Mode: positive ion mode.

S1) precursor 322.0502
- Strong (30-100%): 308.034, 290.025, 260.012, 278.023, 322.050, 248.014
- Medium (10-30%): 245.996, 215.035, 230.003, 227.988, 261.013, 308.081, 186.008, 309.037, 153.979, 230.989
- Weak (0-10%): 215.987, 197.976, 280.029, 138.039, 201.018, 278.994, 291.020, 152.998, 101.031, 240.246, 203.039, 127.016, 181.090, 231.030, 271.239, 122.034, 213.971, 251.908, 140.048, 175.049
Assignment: Neutral losses: CH4O to 290.025, C3H9NO2 to 230.989. Ranked ion formulas (unconfirmed): C13H12N3O5S+ (score 0.30, explains 85%). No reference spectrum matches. Retention 8.9 min.

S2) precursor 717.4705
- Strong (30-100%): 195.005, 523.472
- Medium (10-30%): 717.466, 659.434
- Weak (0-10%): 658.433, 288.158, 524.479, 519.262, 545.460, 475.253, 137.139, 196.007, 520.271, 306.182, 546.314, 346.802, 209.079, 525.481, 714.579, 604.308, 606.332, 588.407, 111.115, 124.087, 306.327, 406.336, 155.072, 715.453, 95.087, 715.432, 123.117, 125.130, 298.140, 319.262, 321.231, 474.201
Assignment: Tentative composition C36H71NaO10P+. Likely class: Glycerophospholipids. Retention 8.8 min.

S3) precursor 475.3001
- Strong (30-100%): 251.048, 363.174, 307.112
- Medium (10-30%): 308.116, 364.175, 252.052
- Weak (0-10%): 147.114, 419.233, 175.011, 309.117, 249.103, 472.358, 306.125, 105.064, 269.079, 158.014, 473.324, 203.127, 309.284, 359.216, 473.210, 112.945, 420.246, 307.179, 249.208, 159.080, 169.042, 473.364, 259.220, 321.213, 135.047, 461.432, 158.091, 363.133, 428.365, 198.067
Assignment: Fragments: 419.233 C24H36O4P+, 363.174 C20H28O4P+, 307.112 C16H20O4P+. C28H44O4P+; most likely C28H43O4P as [M+H]+. No structure assigned. Likely class: Organic phosphoric acids and derivatives. Retention 8.8 min.
Ranked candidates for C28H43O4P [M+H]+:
bis(2,4-ditert-butylphenyl) hydrogen phosphate, CC(C)(C)c1ccc(OP(=O)(O)Oc2ccc(C(C)(C)C)cc2C(C)(C)C)c(C(C)(C)C)c1, p=0.30
bis(2,6-ditert-butylphenyl) hydrogen phosphate, CC(C)(C)c1cccc(C(C)(C)C)c1OP(=O)(O)Oc1c(C(C)(C)C)cccc1C(C)(C)C, p=0.07
CC(C)(C)CC(C)(C)c1ccc(OP(=O)(O)Oc2ccc(C(C)(C)CC(C)(C)C)cc2)cc1, p=0.04
bis(3,5-ditert-butylphenyl) hydrogen phosphate, CC(C)(C)c1cc(OP(=O)(O)Oc2cc(C(C)(C)C)cc(C(C)(C)C)c2)cc(C(C)(C)C)c1, p=0.03
not listed, p=0.56

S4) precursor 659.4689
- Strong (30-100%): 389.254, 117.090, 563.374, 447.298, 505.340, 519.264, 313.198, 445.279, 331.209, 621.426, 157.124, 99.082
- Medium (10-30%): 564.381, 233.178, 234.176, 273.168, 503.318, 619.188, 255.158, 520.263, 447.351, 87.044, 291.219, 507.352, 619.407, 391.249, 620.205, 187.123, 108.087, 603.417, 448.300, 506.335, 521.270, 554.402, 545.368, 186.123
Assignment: By mass alone: 99.082 C6H11O+, 87.044 C4H7O2+. No confident formula. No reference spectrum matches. Retention 8.8 min.

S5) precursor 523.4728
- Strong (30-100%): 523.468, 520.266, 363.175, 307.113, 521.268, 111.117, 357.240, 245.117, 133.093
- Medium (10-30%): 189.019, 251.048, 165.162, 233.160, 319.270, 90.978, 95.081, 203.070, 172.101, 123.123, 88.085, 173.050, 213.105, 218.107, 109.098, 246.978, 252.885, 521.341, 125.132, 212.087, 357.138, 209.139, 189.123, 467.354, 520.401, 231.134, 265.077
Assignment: By mass alone: 125.132 C9H17+, 111.117 C8H15+, 88.085 C3H10N3+. No confident formula. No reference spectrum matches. Retention 8.9 min.

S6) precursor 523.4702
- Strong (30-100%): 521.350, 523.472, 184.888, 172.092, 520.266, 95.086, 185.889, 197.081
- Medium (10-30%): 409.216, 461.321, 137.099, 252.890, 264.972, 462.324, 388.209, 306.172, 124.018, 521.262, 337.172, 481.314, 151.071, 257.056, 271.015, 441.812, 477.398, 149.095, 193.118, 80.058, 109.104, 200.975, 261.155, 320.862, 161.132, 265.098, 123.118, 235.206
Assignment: By mass alone: 123.118 C9H15+, 95.086 C7H11+. No confident formula. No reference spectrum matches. Retention 9.0 min.

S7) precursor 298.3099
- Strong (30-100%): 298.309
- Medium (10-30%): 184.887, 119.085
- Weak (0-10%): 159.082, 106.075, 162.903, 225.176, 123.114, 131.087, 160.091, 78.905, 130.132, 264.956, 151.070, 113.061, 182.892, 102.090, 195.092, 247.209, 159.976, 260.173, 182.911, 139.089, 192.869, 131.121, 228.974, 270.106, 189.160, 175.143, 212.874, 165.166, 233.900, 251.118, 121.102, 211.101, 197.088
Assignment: Tentative composition C19H40NO+. A better scan would help confirm this. Retention 9.1 min.

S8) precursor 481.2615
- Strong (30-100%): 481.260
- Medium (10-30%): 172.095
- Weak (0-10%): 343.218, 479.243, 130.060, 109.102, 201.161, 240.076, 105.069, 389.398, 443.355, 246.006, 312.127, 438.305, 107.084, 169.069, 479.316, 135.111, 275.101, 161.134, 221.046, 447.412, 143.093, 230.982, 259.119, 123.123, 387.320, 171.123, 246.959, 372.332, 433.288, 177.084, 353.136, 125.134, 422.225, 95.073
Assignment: By mass alone: 135.111 C5H15N2O2+, 125.134 C9H17+, 109.102 C8H13+. No confident formula. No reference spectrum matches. Retention 9.3 min.

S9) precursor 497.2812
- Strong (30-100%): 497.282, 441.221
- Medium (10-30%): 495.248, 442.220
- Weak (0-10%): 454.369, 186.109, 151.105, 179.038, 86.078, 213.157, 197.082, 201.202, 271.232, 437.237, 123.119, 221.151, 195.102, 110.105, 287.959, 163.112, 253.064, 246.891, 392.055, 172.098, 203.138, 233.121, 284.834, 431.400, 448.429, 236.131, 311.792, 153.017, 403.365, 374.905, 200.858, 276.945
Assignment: Neutral losses: C4H8 to 441.221. Ion formula C28H43NaO4P+; adduct and structure open. Another ion of the same compound would help confirm this. Retention 8.8 min.

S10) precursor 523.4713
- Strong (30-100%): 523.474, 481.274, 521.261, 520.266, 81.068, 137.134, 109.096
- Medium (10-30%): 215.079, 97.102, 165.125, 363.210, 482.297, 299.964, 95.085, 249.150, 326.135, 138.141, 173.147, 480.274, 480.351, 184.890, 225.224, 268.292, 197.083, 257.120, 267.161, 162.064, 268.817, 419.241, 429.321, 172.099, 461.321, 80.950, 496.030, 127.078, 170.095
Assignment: By mass alone: 137.134 C10H17+, 97.102 C7H13+. No confident formula. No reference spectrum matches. Retention 9.0 min.

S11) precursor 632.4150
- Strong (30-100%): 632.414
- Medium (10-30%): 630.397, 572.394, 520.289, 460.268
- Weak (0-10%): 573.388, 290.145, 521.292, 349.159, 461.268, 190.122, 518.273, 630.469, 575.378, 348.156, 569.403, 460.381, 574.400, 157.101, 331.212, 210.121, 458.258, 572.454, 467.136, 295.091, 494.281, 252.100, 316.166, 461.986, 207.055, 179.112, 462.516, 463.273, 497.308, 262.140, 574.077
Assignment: Neutral losses: C2H4O2 to 572.394. Tentative composition C34H59NNaO8+. A better scan would help confirm this. Retention 8.7 min.

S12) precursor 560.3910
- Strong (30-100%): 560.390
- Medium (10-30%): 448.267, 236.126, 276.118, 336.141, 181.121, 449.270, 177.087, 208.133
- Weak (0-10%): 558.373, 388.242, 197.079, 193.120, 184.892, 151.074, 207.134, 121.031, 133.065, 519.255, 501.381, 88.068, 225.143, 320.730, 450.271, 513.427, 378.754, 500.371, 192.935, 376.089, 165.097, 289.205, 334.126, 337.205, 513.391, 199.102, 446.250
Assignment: Neutral losses: C2H4O2 to 500.371. C31H55NNaO6+; most likely C31H55NO6 as [M+Na]+. No structure assigned. A better scan would help confirm this. Retention 9.3 min.

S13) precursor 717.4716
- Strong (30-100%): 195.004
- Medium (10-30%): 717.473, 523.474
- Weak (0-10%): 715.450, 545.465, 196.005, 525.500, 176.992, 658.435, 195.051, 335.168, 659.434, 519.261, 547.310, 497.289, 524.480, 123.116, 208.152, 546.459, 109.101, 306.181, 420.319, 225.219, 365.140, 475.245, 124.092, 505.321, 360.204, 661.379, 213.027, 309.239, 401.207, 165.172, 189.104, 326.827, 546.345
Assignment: Tentative composition C36H71NaO10P+. Retention 8.9 min.

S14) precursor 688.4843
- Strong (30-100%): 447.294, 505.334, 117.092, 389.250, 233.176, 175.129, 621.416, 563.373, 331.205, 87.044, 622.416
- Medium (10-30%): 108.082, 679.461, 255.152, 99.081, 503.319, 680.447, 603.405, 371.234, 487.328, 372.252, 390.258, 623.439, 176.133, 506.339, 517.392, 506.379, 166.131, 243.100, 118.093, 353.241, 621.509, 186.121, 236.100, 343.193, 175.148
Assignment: By mass alone: 108.082 C7H10N+, 87.044 C4H7O2+. No confident formula. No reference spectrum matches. Retention 9.1 min.

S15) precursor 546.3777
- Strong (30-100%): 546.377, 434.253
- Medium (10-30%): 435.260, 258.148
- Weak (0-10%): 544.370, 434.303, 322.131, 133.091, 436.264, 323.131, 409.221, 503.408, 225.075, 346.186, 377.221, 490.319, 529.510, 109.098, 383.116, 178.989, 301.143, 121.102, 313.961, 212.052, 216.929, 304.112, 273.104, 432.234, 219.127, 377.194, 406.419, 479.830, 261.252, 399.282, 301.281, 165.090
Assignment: Neutral losses: C4H8 to 490.319. By mass alone: 121.102 C9H13+. No confident formula. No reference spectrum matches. Retention 8.7 min.

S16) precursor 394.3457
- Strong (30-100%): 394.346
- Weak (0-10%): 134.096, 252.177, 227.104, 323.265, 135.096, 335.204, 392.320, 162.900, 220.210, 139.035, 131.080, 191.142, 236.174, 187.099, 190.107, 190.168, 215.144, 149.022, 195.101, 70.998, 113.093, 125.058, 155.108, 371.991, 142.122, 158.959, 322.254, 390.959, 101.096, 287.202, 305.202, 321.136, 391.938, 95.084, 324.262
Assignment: Tentative composition C28H44N+. A better scan would help confirm this. Retention 9.3 min.

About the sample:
Source given for the study: environmental samples
MS platform: maXis
Preparation in this study: C18 reversed-phase UHPLC on a Bruker maXis Impact, positive polarity LC-MS/MS.
Sample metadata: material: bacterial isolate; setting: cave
Data set: Cave Bacteria Metabolic Profiling
Tags: Cave Bacteria
MassIVE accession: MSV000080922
